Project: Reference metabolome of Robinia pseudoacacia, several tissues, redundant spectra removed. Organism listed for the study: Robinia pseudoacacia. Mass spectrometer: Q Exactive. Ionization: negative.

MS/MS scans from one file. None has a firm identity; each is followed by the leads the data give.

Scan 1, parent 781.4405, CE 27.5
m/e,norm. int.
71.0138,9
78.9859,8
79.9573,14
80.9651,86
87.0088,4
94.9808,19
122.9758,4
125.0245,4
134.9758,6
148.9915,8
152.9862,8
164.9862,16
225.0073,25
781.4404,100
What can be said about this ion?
Peaks explained: 225.0073 C6H9O7S-, 164.9862 C4H5O5S-, 94.9808 CH3O3S-, 80.9651 HO3S-. A weak lead: SQDG 29:1;O2, C38H70O14S, [M-H]-.

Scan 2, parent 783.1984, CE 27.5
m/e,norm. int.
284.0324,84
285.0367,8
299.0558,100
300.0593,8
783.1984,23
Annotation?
Tentatively COc1ccc(-c2cc(=O)c3c(O)cc(OC4OC(COC5OC(C)C(O)C(O)C5O)C(O)C(O)C4OC4OC(C(=O)O)C(O)C(O)C4O)cc3o2)cc1O or a related isomer (C34H40O21, [M-H]-).

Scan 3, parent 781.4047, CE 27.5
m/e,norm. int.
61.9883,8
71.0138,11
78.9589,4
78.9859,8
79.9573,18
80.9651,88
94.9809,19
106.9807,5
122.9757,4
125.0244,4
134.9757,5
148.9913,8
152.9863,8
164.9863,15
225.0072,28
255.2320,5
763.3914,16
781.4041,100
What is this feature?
Fragment formulas: 225.0072 C6H9O7S-, 164.9863 C4H5O5S-, 94.9809 CH3O3S-, 80.9651 HO3S-. Ion C37H65O15S-, likely [M-H]- of C37H66O15S; structure open.

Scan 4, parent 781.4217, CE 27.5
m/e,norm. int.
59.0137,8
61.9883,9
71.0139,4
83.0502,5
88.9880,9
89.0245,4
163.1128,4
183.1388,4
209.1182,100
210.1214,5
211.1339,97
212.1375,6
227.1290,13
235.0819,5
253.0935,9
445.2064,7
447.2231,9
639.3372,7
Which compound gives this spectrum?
Small ions: 83.0502 C5H7O-, 59.0137 C2H3O2-. Formula: undetermined. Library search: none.

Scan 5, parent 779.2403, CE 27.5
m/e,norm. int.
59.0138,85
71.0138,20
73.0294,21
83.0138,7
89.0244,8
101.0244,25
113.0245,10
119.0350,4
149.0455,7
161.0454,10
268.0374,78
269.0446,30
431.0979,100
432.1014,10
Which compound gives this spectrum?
Small ions: 101.0244 C4H5O3-, 73.0294 C3H5O2-, 59.0138 C2H3O2-. Formula: undetermined. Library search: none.

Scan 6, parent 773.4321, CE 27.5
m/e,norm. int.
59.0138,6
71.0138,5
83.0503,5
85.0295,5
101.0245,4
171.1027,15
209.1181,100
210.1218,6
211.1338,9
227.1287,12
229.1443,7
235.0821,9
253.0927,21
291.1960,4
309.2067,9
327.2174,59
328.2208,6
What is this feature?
Main product ions: 327.2174 C18H31O5-, 209.1181 C12H17O3-. Best ion formula, uncertain: C39H65O15-.

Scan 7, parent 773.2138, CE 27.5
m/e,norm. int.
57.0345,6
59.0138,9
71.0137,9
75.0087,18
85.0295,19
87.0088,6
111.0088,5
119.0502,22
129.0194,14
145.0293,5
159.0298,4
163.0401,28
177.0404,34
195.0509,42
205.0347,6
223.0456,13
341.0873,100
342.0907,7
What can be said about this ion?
Best ion formula, uncertain: C33H41O21-.

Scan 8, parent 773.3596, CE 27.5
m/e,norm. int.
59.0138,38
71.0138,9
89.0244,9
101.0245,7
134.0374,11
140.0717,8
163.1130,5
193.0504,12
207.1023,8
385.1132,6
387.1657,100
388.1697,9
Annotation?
Peaks explained: 387.1657 C18H27O9-, 207.1023 C12H15O3-, 193.0504 C10H9O4-, 89.0244 C3H5O3-, 71.0138 C3H3O2-, 59.0138 C2H3O2-. Best ion formula, uncertain: C37H57O17-.

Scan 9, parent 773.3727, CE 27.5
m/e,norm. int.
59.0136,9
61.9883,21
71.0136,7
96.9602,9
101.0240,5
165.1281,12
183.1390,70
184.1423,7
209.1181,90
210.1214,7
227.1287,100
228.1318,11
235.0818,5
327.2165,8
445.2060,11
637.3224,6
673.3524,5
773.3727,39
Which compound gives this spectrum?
Small ions: 71.0136 C3H3O2-, 59.0136 C2H3O2-. Formula: undetermined. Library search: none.

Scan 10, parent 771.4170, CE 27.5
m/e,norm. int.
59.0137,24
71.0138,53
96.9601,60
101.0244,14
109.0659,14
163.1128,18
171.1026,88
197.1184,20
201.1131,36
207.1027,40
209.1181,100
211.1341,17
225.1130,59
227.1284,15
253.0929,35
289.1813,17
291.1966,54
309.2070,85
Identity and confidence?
Main product ions: 209.1181 C12H17O3-, 171.1026 C9H15O3-. Best ion formula, uncertain: C39H63O15-.

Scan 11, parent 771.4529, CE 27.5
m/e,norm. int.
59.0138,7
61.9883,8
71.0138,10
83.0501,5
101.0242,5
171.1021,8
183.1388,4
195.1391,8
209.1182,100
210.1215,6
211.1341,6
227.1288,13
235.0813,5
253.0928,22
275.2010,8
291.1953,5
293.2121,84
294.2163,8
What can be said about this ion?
Small ions: 71.0138 C3H3O2-, 59.0138 C2H3O2-. Formula: undetermined. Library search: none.

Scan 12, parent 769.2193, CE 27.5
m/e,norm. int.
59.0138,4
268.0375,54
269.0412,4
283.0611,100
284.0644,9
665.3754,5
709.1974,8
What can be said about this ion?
Fragment formulas: 709.1974 C32H37O18-, 283.0611 C16H11O5-, 59.0138 C2H3O2-. Best ion formula, uncertain: C34H41O20-.

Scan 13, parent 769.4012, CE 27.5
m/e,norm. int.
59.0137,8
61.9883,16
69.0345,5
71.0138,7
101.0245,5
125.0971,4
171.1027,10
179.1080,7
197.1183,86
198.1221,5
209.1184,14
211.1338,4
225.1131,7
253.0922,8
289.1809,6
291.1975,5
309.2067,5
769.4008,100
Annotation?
Small ions: 171.1027 C9H15O3-, 71.0138 C3H3O2-, 59.0137 C2H3O2-. Formula: undetermined. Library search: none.

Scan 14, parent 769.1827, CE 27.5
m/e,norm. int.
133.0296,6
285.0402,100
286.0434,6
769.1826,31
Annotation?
Tentatively CC1OC(OCC2OC(Oc3cc(O)c4c(=O)cc(-c5ccc(O)c(O)c5)oc4c3)C(OC3OC(C(=O)O)C(O)C(O)C3O)C(O)C2O)C(O)C(O)C1O or a related isomer (C33H38O21, [M-H]-). Class: Flavonoids.

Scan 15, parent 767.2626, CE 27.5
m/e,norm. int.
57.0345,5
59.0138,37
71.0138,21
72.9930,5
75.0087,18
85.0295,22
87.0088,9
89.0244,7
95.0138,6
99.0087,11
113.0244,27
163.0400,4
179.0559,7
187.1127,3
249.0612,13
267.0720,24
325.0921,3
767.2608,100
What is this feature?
Assigned ions: 113.0244 C5H5O3-, 59.0138 C2H3O2-. Ion C32H47O21-, likely [M-H]- of C32H48O21; structure open.
